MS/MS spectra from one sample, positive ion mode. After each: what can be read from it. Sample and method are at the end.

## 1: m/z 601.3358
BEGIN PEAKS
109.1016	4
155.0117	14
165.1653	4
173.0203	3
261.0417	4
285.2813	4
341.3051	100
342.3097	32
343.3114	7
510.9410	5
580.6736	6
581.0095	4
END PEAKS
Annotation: Likely the lipid LPI 18:0 (C27H53O12P, [M+H]+). Confidence 0.76. tR 7.5 min.
Peak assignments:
- 341.3051 C21H41O3+

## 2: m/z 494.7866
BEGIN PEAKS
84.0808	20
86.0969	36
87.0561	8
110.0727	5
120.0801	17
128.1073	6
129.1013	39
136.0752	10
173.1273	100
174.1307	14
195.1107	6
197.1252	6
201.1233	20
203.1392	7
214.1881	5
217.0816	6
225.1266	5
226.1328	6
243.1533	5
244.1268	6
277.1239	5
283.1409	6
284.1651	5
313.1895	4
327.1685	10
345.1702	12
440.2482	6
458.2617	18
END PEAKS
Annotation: By mass alone: 87.0561 C3H7N2O+, 86.0969 C5H12N+, 84.0808 C5H10N+. Possible markers: 86.0969 (leucine or isoleucine immonium), 84.0808 (lysine or pipecolate immonium). No confident formula. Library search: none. tR 3.9 min.

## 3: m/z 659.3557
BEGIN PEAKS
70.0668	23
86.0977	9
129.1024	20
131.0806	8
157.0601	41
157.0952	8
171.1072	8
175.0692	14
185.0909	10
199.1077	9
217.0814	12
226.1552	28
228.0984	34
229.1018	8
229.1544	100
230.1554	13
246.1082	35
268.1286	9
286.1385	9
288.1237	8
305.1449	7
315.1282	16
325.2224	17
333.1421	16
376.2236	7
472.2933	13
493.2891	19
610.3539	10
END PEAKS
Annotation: By mass alone: 131.0806 C5H11N2O2+, 86.0977 C5H12N+. No confident formula. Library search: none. tR 4.1 min.

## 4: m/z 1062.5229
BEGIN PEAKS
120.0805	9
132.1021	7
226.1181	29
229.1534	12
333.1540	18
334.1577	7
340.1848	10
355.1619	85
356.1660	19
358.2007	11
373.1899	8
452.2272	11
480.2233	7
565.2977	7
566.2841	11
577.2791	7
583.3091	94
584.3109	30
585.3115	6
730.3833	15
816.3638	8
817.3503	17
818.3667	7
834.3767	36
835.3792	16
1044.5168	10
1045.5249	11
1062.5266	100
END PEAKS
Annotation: Neutral losses: H2O to 1044.5168. By mass alone: 120.0805 C8H10N+. No confident formula. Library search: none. tR 4.5 min.

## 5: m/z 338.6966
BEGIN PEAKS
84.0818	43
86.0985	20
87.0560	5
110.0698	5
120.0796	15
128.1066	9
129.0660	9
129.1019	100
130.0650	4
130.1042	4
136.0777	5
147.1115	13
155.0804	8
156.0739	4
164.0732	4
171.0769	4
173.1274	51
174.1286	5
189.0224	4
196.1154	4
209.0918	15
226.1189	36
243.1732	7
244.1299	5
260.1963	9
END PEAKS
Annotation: By mass alone: 87.0560 C3H7N2O+, 84.0818 C5H10N+. Possible markers: 84.0818 (lysine or pipecolate immonium). No confident formula. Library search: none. tR 3.4 min.

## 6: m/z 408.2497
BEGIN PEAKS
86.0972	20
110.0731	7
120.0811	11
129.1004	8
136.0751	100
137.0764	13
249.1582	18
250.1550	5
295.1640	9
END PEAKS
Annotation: Tentatively Neurotensin 11-13, CCC(C)C(NC(=O)C(N)Cc1ccc(O)cc1)C(=O)NC(CC(C)C)C(=O)O or a related isomer (C21H33N3O5, [M+H]+). Confidence 0.52. tR 4.0 min.
Structure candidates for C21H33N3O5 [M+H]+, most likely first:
- Tyr-Leu-Leu, CC(C)CC(NC(=O)C(CC(C)C)NC(=O)C(N)Cc1ccc(O)cc1)C(=O)O, p=0.19
- Neurotensin 11-13, CCC(C)C(NC(=O)C(N)Cc1ccc(O)cc1)C(=O)NC(CC(C)C)C(=O)O, p=0.12
- Tyr-Leu-Ile, CCC(C)C(NC(=O)C(CC(C)C)NC(=O)C(N)Cc1ccc(O)cc1)C(=O)O, p=0.05
- none of these, p=0.64
Peak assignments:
- 86.0972 C5H12N+
- 120.0811 C8H10N+
- 136.0751 C8H10NO+
- 249.1582 C14H21N2O2+
- 250.1550 C13H20N3O2+
- 295.1640 C15H23N2O4+

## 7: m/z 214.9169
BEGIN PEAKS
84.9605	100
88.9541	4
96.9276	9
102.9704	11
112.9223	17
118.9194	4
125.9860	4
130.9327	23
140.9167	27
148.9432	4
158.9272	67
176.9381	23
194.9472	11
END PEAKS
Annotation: Likely inorganic or metal-containing ion. Confidence 0.80. tR 0.2 min.

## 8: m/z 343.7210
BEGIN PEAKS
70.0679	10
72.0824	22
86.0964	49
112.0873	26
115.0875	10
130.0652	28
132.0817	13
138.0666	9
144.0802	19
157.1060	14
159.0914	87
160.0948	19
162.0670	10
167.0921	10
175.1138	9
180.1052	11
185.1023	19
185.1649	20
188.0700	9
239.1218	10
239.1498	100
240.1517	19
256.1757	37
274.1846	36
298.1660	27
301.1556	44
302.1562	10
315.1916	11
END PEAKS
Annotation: By mass alone: 132.0817 C9H10N+, 130.0652 C9H8N+, 115.0875 C5H11N2O+, 86.0964 C5H12N+. Possible markers: 130.0652 (indole methylene), 86.0964 (leucine or isoleucine immonium). No confident formula. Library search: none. tR 4.1 min.

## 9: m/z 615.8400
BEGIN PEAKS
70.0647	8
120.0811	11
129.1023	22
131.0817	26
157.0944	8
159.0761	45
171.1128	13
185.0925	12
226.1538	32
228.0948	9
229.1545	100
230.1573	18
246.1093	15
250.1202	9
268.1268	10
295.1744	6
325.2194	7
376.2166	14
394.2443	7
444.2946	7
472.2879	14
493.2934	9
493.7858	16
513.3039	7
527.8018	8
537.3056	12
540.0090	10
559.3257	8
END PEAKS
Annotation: By mass alone: 159.0761 C6H11N2O3+, 120.0811 C8H10N+, 70.0647 C4H8N+. No confident formula. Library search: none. tR 4.1 min.

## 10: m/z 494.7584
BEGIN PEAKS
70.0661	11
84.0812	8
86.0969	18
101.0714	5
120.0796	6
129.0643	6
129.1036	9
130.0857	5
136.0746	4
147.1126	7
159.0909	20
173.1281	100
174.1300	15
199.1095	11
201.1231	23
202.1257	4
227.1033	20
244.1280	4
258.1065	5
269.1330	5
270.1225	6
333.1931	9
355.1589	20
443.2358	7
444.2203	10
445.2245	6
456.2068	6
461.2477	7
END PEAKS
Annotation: By mass alone: 86.0969 C5H12N+, 84.0812 C5H10N+, 70.0661 C4H8N+. Possible markers: 86.0969 (leucine or isoleucine immonium). No confident formula. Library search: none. tR 3.6 min.

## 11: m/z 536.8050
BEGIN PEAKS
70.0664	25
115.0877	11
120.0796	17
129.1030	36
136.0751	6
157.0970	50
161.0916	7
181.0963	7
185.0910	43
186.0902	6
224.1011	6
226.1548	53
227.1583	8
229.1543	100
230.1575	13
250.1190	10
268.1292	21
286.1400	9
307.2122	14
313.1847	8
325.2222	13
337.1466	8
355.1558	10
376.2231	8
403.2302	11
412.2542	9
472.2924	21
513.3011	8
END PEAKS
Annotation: By mass alone: 161.0916 C6H13N2O3+, 129.1030 C6H13N2O+, 115.0877 C5H11N2O+, 70.0664 C4H8N+. Possible markers: 70.0664 (proline immonium). No confident formula. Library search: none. tR 4.1 min.

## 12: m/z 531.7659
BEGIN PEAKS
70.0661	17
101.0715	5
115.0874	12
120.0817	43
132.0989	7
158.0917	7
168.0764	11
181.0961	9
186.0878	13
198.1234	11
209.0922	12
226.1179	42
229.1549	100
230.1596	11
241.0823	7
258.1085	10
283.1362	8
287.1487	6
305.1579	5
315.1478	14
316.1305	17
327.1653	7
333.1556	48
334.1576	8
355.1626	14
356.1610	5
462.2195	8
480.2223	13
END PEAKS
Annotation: By mass alone: 120.0817 C8H10N+, 115.0874 C5H11N2O+, 101.0715 C4H9N2O+, 70.0661 C4H8N+. Possible markers: 120.0817 (phenylalanine immonium), 70.0661 (proline immonium). No confident formula. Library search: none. tR 4.5 min.

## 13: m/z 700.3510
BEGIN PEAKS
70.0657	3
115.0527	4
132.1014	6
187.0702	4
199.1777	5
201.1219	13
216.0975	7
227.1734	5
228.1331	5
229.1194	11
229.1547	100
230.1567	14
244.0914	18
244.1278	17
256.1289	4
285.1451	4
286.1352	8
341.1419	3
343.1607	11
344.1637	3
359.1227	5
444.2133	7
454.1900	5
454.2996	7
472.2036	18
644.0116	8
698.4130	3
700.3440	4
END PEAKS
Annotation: Best ion formula, uncertain: C30H50N7O12+. Confidence 0.69. tR 3.7 min.
Peak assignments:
- 132.1014 C6H14NO2+
- 216.0975 C8H14N3O4+
- 229.1547 C11H21N2O3+
- 444.2133 C23H30N3O6+
- 700.3440 C30H50N7O12+ precursor

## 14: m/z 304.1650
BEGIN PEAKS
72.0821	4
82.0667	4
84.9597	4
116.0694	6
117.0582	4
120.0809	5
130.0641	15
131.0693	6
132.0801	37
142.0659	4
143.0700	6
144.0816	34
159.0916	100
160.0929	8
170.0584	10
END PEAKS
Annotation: [M+H]+ of C16H21N3O3; probably tryptophylvaline, CC(C)C(NC(=O)C(N)Cc1c[nH]c2ccccc12)C(=O)O or a near isomer. Likely class: Carboxylic acids and derivatives. Confidence 0.71. tR 3.2 min.
Structure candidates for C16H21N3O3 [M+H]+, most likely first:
- tryptophylvaline, CC(C)C(NC(=O)C(N)Cc1c[nH]c2ccccc12)C(=O)O, p=0.71
- none of these, p=0.29
Peak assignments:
- 116.0694 C5H10NO2+
- 120.0809 C8H10N+
- 130.0641 C9H8N+
- 132.0801 C9H10N+
- 143.0700 C7H11O3+
- 144.0816 C10H10N+
- 159.0916 C10H11N2+

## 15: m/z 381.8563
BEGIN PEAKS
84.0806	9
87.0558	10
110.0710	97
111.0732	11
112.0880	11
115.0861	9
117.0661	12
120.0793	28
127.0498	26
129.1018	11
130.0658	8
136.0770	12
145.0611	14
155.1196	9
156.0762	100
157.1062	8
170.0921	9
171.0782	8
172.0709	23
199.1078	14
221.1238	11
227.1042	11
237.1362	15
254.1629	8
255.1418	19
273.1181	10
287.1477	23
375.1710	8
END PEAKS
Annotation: By mass alone: 172.0709 C6H10N3O3+, 136.0770 C8H10NO+, 130.0658 C9H8N+, 115.0861 C5H11N2O+, 87.0558 C3H7N2O+, 84.0806 C5H10N+. No confident formula. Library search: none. tR 3.1 min.

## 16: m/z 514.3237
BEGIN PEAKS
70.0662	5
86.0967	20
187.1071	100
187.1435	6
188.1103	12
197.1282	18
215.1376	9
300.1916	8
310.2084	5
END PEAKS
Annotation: Best ion formula, uncertain: C24H44N5O7+. Confidence 0.67. tR 3.8 min.
Peak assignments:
- 70.0662 C4H8N+
- 86.0967 C5H12N+
- 187.1071 C8H15N2O3+
- 187.1435 C9H19N2O2+
- 197.1282 C10H17N2O2+
- 300.1916 C14H26N3O4+
- 310.2084 C11H28N5O5+

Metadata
Source: Homo sapiens
Instrument: maXis
Study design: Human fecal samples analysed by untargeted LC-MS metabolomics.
Preparation in this study: C18 reversed-phase UPLC coupled to Bruker Daltonics maXis Impact QTOF mass spectrometer.
Method: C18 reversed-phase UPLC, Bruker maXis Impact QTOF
Material: feces
Project: ONR - Human- QTOF
